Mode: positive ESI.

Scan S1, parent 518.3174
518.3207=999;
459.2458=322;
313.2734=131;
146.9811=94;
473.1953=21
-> A weak lead: LPC 16:0, C24H50NO7P, [M+Na]+. (p = 0.63). It comes off at 87 s.
Assigned peaks: 146.9811: C2H5NaO4P+; 313.2734: C19H37O3+; 459.2458: C21H41NaO7P+ (loss of C3H9N); 518.3207: precursor

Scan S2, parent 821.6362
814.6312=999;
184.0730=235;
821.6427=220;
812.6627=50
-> Ion formula probably C44H90N2O9P+. Some main peaks are unassigned, so the spectrum may be mixed. It comes off at 463 s.

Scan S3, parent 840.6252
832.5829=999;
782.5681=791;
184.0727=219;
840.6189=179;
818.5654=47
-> Ion formula probably C47H88N2O8P+. What was isolated is the M+1 isotope of that ion. (p = 0.66). It comes off at 369 s.

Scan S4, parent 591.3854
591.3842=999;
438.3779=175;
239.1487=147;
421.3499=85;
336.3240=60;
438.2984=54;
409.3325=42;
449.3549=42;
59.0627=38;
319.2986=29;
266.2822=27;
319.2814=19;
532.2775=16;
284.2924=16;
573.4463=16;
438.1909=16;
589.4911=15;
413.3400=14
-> Ion formula probably C29H60KO9+. This ion alone may not settle the call. It comes off at 121 s.

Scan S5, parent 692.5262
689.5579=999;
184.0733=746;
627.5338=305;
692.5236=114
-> Ion formula probably C37H75NO8P+. A better scan would help confirm this. It comes off at 350 s.

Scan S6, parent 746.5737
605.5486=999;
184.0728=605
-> Ion formula C41H81NO8P+; adduct and structure open. Likely class: Glycerophospholipids. A better scan would help confirm this. (p = 0.90). It comes off at 451 s.
Assigned peaks: 184.0728: C5H15NO4P+; 605.5486: C39H73O4+ (loss of C2H8NO4P)

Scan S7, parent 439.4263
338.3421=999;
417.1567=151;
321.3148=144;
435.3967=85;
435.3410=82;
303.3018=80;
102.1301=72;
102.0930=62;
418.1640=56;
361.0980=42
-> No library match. Formula candidates: C27H55N2O2+ (score 0.26, explains 39%). It comes off at 274 s.

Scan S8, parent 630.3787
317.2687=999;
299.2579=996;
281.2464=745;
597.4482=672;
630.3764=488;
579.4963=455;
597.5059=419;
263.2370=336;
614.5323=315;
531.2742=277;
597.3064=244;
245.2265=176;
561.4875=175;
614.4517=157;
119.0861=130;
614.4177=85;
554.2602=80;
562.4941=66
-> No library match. Formula candidates: C39H52NO6+ (score 0.11, explains 49%). Fragments with one fitting formula: 119.0861 C9H11+. It comes off at 175 s.

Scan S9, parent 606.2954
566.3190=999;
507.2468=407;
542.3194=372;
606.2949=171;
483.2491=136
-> Ion formula probably C30H50KNO7P+. This ion alone may not settle the call. It comes off at 77 s.

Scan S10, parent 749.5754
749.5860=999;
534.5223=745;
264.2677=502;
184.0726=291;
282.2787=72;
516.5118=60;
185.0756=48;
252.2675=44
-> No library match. Formula candidates: C40H82N2O8P+ (score 0.11, explains 100%). It comes off at 432 s.

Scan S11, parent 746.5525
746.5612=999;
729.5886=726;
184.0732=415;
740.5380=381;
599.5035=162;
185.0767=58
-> Ion formula probably C41H79NO8P+. What was isolated is the M+2 isotope of that ion. It comes off at 368 s.

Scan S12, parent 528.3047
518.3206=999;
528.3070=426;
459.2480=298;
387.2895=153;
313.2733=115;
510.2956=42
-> Ion formula probably C27H47NO7P+. Some main peaks are unassigned, so the spectrum may be mixed. It comes off at 88 s.

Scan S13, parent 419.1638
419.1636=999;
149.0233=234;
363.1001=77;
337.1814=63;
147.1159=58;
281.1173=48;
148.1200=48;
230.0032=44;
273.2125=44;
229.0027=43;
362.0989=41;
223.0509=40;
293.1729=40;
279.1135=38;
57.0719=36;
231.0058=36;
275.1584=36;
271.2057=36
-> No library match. Formula candidates: C20H25FN4O3P+ (score 0.82, explains 86%); C21H27N2O5S+ (score 0.11, explains 77%). Top candidate: [M+H]+ of C20H24FN4O3P. Under C20H25FN4O3P+: fragments: 363.1001 C16H17FN4O3P+, 337.1814 C20H22FN4+, 147.1159 C11H15+. Mass differences fit C4H8 to 363.1001. It comes off at 279 s.

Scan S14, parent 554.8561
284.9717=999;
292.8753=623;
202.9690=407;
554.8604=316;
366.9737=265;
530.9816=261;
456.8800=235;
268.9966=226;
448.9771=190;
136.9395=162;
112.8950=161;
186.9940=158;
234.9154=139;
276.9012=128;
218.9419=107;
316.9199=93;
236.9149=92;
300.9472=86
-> Likely inorganic or metal-containing ion. (p = 0.80). It comes off at 24 s.

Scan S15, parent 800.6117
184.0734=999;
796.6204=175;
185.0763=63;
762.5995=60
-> Ion formula probably C45H87NO8P+. A better scan would help confirm this. (p = 0.72). It comes off at 463 s.
Assigned peaks: 184.0734: C5H15NO4P+; 762.5995: C42H85NO8P+ (loss of C3H2)

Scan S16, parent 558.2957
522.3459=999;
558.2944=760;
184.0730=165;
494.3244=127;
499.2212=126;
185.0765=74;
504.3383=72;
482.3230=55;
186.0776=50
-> Ion formula probably C26H50KNO7P+. This ion alone may not settle the call. It comes off at 79 s.

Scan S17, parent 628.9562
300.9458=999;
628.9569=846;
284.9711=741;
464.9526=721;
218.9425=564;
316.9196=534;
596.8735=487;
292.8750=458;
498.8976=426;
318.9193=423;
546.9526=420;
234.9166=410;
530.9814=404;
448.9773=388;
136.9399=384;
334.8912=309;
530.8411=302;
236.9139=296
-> Likely inorganic or metal-containing ion. (p = 0.80). It comes off at 25 s.

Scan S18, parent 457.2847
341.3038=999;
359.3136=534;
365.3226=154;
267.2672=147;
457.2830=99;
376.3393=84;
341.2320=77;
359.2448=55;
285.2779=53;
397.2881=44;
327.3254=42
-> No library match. Formula candidates: C21H47O6P2+ (score 0.09, explains 62%). It comes off at 225 s.

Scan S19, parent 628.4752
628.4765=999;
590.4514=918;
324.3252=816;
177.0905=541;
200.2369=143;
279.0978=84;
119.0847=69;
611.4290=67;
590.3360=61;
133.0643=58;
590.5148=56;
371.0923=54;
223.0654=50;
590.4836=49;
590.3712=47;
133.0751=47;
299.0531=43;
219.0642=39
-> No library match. Formula: undetermined. Fragments with one fitting formula: 133.0751 C8H9N2+, 119.0847 C9H11+. It comes off at 261 s.

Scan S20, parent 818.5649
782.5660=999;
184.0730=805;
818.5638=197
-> Ion formula probably C47H81NO8P+. It comes off at 369 s.

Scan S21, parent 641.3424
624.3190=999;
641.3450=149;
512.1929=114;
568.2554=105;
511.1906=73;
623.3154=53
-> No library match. Formula candidates: C26H54N2NaO14+ (score 0.10, explains 83%). It comes off at 287 s.

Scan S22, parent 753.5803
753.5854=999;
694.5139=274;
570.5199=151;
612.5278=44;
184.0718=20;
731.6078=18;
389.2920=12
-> Probably SM 36:1;O2, C41H83N2O6P, as [M+Na]+. (p = 0.88). It comes off at 403 s.
Assigned peaks: 694.5139: C38H74NNaO6P+ (loss of C3H9N); 753.5854: precursor

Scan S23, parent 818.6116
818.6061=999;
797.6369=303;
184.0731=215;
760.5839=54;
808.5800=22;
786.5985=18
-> Ion formula probably C48H85NO7P+. It comes off at 435 s.

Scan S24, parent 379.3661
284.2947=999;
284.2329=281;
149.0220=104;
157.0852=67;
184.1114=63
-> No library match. Formula candidates: C24H47N2O+ (score 0.13, explains 38%). It comes off at 208 s.

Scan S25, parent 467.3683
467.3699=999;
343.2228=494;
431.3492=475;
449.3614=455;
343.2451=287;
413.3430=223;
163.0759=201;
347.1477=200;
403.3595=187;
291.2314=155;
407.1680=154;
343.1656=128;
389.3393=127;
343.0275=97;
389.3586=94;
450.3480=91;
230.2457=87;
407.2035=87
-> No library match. Formula: undetermined. Mass differences fit 2 H2O to 431.3492. It comes off at 65 s.

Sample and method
Organism or sample type: Homo sapiens
This injection: material: plasma
Title: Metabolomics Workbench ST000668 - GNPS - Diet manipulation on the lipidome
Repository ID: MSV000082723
